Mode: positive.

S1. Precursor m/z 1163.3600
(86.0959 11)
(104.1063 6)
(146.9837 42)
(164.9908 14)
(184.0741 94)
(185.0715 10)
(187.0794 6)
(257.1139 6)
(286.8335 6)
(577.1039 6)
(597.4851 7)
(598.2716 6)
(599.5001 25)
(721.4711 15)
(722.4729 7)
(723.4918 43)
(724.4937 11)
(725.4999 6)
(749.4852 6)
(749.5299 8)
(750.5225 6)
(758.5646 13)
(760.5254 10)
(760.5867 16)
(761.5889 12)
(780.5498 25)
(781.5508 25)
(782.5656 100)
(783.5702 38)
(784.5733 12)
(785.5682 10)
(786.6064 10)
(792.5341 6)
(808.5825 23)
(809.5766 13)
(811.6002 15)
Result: By mass alone: 104.1063 C5H14NO+, 86.0959 C5H12N+. Elutes at 377 s.

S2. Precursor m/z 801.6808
(86.0970 7) (C5H12N+)
(98.9855 5)
(115.9820 4)
(135.1196 3)
(140.0691 5)
(146.9819 9)
(173.1316 4)
(183.8116 4)
(184.0141 4)
(184.0731 100) (C5H15NO4P+)
(185.0752 15)
(186.0783 5)
(223.1476 4)
(271.1781 4)
(282.1244 3)
(313.2842 4) (C18H37N2O2+)
(317.2018 4)
(327.1776 4)
(339.2895 4)
(497.3283 4)
(504.3641 5)
(597.4741 3)
(621.4187 8)
(621.4924 6)
(622.4995 6)
(625.5097 3)
(739.4686 3)
(745.4813 11)
(798.5329 4)
(799.5536 6)
Result: Likely formula C46H93N2O6P ([M+H]+, ion C46H94N2O6P+). Class: Sphingolipids. (p = 0.76). Elutes at 328 s.

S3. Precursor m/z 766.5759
(86.0965 3)
(146.9814 6)
(184.0735 100) (C5H15NO4P+)
(185.0769 16)
(186.0787 18)
(711.4873 3)
(763.5937 3)
Result: Composition C44H81NO7P+; not identified further. Class: Glycerophospholipids. A better scan would help confirm this. (p = 0.98). Elutes at 355 s.

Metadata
Species: Mus musculus
MS platform: impact
Genotype: ApoE knockout
Material: feces
Data set: ApoE-Knockout Mice Hypoxia Antibiotics
Keywords: Fecal, Mouse, Hypoxia
Repository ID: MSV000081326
